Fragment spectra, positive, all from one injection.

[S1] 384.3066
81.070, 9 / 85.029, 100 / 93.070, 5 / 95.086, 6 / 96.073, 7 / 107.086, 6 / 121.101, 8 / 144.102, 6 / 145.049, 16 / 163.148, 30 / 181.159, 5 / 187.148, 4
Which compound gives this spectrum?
C20H43NNaO4+; most likely C20H43NO4 as [M+Na]+. No structure assigned. Another ion of the same compound would help confirm this. The spectrum may be mixed. It comes off at 1.2 min. Collision energy 25.
Peak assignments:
  187.148 C14H19+
  181.159 C12H21O+
  163.148 C12H19+
  144.102 C7H14NO2+
  121.101 C9H13+
  107.086 C8H11+
  95.086 C7H11+
  93.070 C7H9+
  85.029 C4H5O2+
  81.070 C6H9+

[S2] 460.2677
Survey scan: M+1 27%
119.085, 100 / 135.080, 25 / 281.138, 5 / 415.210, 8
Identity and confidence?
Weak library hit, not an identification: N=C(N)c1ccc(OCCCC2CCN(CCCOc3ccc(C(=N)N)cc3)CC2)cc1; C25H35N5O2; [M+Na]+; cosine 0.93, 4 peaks. No formula scored well. Low-mass fragments fit 119.085 C9H11+. It comes off at 1.2 min. Collision energy 25.

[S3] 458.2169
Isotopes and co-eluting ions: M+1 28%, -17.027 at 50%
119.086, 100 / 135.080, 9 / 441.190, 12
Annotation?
Ion formula probably C25H32NO7+. It comes off at 1.2 min. Collision energy 25.
Peak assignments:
  441.190 C25H29O7+ (loss of NH3)
  135.080 C9H11O+
  119.086 C9H11+

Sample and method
Sample origin: Mus musculus
Acquired on: Thermo Q Exactive Plus Orbitrap
Sample: material: liver; method: positive mode, reversed phase C18; treatment: 24 h fasting then N-acetylcysteine; genotype: wild type; time: 3 h NAC; chromatography: Reversed phase; ACQUITY UPLC CSH C18 (100 x 2.1mm,1.7um)
Project: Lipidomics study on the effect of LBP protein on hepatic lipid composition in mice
